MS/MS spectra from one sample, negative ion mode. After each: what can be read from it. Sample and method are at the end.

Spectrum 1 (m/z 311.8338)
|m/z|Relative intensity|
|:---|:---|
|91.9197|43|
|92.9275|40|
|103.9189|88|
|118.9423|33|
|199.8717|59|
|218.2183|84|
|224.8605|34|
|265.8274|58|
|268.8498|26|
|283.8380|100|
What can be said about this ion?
Reads as inorganic or metal-containing ion. The spectrum may be mixed. tR 54 s. Energy setting: 40.

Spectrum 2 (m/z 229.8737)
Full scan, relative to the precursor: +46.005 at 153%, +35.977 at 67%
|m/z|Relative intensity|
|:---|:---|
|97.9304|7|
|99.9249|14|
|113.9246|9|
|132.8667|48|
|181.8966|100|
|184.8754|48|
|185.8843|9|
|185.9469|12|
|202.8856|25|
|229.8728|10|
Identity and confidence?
Reads as inorganic or metal-containing ion. tR 54 s. Energy setting: 40.

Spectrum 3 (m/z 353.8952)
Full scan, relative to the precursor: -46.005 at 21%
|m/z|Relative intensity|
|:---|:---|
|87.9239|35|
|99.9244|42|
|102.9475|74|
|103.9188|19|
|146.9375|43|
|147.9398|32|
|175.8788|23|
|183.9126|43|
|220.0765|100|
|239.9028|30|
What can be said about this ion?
Reads as inorganic or metal-containing ion. tR 54 s. Energy setting: 40.

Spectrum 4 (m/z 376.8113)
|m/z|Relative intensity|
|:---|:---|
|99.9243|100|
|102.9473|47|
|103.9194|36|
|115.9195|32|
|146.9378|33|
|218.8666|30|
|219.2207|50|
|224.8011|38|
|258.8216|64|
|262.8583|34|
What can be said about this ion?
Reads as inorganic or metal-containing ion. The spectrum may be mixed. tR 52 s. Energy setting: 40.

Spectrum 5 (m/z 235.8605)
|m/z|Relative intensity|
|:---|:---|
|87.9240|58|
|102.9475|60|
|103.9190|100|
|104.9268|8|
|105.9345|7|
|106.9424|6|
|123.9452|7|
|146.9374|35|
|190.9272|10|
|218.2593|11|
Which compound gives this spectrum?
Reads as inorganic or metal-containing ion. The spectrum may be mixed. tR 52 s. Energy setting: 40.

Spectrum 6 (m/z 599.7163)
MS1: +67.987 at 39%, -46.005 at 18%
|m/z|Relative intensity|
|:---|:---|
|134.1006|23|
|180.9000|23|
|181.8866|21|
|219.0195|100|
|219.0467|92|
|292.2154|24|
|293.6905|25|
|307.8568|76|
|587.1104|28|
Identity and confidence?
Reads as inorganic or metal-containing ion. This scan alone may not settle the call. tR 52 s. Energy setting: 40.

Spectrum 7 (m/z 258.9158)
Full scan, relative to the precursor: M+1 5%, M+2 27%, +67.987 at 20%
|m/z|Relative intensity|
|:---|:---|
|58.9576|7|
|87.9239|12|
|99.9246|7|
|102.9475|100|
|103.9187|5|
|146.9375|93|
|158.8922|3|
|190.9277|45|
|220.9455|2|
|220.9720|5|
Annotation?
Reads as inorganic or metal-containing ion. tR 54 s. Energy setting: 40.

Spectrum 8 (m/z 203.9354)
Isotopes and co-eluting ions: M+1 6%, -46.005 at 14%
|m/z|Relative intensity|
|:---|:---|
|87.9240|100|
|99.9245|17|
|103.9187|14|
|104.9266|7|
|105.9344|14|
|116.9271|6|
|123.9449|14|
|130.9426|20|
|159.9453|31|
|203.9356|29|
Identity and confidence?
Reads as inorganic or metal-containing ion. tR 52 s. Energy setting: 40.

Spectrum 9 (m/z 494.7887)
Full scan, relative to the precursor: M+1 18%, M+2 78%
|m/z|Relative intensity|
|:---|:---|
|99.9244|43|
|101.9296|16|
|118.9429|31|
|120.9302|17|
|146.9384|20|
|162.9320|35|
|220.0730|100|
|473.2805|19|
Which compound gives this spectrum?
Reads as inorganic or metal-containing ion. tR 51 s. Energy setting: 40.

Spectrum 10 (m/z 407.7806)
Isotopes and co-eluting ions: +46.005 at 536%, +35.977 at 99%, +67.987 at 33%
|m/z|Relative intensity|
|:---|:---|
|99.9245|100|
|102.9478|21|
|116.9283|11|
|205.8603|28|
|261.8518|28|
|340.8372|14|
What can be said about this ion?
Reads as inorganic or metal-containing ion. tR 53 s. Energy setting: 40.

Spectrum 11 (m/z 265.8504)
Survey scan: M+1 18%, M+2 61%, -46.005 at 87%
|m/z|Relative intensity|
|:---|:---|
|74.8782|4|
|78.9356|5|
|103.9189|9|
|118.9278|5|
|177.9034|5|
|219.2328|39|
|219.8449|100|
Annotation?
Reads as inorganic or metal-containing ion. tR 52 s. Energy setting: 40.

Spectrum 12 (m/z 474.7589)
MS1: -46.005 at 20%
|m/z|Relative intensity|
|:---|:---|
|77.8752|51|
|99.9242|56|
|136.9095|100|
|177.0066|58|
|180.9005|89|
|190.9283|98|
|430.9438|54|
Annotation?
Reads as inorganic or metal-containing ion. tR 53 s. Energy setting: 40.

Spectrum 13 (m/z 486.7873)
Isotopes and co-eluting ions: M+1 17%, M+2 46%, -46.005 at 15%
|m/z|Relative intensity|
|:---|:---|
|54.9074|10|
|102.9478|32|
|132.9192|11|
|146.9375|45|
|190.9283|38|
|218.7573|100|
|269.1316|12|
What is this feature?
Reads as inorganic or metal-containing ion. tR 53 s. Energy setting: 40.

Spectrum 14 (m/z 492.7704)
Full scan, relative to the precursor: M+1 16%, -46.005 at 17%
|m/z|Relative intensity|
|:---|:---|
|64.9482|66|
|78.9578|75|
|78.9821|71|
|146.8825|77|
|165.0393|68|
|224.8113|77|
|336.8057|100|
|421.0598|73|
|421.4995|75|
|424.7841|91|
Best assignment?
Reads as inorganic or metal-containing ion. tR 51 s. Energy setting: 40.

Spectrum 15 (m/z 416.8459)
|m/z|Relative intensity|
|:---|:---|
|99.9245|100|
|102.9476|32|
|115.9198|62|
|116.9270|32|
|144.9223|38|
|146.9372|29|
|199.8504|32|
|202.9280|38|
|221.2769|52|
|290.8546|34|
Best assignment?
Reads as inorganic or metal-containing ion. tR 54 s. Energy setting: 40.

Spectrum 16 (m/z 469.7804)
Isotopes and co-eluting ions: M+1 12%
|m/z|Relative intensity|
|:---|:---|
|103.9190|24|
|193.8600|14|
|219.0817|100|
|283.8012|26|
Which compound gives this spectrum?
Reads as inorganic or metal-containing ion. This scan alone may not settle the call. tR 52 s. Energy setting: 40.

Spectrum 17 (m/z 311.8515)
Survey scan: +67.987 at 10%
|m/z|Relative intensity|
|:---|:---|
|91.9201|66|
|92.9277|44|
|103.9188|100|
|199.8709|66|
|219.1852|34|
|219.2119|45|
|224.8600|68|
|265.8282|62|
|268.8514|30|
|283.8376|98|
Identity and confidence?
Reads as inorganic or metal-containing ion. tR 51 s. Energy setting: 40.

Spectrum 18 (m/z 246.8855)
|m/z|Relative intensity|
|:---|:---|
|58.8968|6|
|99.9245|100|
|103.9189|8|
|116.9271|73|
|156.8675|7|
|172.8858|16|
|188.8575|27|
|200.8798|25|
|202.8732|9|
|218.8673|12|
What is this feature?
Reads as inorganic or metal-containing ion. The spectrum may be mixed. tR 54 s. Energy setting: 40.

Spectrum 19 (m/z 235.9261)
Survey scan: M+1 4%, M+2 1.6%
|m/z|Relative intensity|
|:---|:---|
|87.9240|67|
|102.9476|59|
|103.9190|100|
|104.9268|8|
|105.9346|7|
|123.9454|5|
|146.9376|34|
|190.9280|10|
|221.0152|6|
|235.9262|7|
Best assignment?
Reads as inorganic or metal-containing ion. tR 54 s. Energy setting: 40.

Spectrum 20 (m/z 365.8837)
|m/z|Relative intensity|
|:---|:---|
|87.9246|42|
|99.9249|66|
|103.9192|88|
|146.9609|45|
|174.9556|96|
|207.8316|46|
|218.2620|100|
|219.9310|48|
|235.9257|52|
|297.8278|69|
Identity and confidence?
Reads as inorganic or metal-containing ion. The spectrum may be mixed. tR 53 s. Energy setting: 40.

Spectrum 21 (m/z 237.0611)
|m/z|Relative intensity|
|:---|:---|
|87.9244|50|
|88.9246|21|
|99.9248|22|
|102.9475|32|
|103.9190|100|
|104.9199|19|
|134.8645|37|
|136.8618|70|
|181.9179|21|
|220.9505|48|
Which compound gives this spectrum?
Reads as inorganic or metal-containing ion. The spectrum may be mixed. tR 53 s. Energy setting: 40.

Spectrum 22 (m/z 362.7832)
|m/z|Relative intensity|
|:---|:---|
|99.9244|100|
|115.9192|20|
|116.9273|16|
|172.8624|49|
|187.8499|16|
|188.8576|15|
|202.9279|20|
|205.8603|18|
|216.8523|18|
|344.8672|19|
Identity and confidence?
Reads as inorganic or metal-containing ion. The spectrum may be mixed. tR 52 s. Energy setting: 40.

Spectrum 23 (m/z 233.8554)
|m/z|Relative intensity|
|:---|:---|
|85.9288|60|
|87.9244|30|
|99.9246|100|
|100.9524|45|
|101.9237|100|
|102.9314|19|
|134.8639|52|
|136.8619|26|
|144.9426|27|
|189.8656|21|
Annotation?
Reads as inorganic or metal-containing ion. The spectrum may be mixed. tR 53 s. Energy setting: 40.

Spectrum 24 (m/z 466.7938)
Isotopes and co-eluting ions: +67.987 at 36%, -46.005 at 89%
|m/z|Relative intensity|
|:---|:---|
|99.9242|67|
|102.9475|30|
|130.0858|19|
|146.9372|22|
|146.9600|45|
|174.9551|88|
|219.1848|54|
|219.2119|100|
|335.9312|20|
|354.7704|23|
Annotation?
Reads as inorganic or metal-containing ion. tR 53 s. Energy setting: 40.

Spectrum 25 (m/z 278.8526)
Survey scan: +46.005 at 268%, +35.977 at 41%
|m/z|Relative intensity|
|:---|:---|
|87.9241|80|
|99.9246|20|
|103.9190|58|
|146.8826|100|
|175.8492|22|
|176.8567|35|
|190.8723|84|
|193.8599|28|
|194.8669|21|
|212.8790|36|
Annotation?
Reads as inorganic or metal-containing ion. tR 51 s. Energy setting: 40.

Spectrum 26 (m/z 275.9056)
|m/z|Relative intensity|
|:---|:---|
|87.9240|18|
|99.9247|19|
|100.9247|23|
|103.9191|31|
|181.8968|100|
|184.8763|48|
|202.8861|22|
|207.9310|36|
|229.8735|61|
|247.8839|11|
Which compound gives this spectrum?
Reads as inorganic or metal-containing ion. The spectrum may be mixed. tR 53 s. Energy setting: 40.

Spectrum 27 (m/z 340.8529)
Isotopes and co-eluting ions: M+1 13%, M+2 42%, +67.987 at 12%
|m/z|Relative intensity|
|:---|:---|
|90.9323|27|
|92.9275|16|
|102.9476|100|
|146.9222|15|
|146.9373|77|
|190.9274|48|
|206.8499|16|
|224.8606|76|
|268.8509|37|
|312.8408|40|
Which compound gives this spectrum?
Reads as inorganic or metal-containing ion. tR 54 s. Energy setting: 40.

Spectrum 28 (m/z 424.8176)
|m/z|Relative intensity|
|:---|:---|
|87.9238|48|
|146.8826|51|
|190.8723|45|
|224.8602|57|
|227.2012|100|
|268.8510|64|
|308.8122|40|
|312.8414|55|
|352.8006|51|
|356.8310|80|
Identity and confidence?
Reads as inorganic or metal-containing ion. The spectrum may be mixed. tR 53 s. Energy setting: 40.

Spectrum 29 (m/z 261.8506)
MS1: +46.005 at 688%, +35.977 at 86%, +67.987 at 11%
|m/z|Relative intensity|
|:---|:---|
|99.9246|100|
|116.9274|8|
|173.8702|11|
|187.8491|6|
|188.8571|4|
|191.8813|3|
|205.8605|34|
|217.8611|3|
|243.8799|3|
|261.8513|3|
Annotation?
Reads as inorganic or metal-containing ion. tR 54 s. Energy setting: 40.

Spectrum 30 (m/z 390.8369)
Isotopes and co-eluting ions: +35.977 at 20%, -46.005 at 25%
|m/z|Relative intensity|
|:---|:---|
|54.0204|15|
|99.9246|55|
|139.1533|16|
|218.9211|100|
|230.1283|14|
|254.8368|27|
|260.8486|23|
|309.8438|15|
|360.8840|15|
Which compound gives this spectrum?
Reads as inorganic or metal-containing ion. tR 53 s. Energy setting: 40.

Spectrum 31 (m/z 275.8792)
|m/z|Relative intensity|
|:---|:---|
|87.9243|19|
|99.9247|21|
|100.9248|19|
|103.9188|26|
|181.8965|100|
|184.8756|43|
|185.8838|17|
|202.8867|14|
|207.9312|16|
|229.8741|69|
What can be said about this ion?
Reads as inorganic or metal-containing ion. The spectrum may be mixed. tR 54 s. Energy setting: 40.

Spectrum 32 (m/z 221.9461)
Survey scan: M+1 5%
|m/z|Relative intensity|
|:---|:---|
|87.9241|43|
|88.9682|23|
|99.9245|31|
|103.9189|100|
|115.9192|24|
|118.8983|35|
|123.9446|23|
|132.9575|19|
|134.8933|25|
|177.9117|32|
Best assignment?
Reads as inorganic or metal-containing ion. tR 54 s. Energy setting: 40.

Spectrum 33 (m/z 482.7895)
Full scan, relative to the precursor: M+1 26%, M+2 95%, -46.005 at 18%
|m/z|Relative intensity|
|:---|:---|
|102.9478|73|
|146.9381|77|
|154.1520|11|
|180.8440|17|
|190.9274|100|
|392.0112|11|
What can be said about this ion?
Reads as inorganic or metal-containing ion. tR 53 s. Energy setting: 40.

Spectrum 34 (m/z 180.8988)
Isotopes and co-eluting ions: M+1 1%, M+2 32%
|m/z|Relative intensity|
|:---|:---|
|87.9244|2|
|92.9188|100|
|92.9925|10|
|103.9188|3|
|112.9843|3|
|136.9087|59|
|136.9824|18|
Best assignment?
Reads as inorganic or metal-containing ion. tR 54 s. Energy setting: 40.

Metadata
Organism or sample type: Edwardsiella tarda
Acquired on: Agilent 6470A
Strain: ATCC 15947
Medium: M9 minimal medium
Treatment: exogenous L-arginine
Time: 5 h
Material: Bacterial cells
Sample: sample source: Wild-type
Title: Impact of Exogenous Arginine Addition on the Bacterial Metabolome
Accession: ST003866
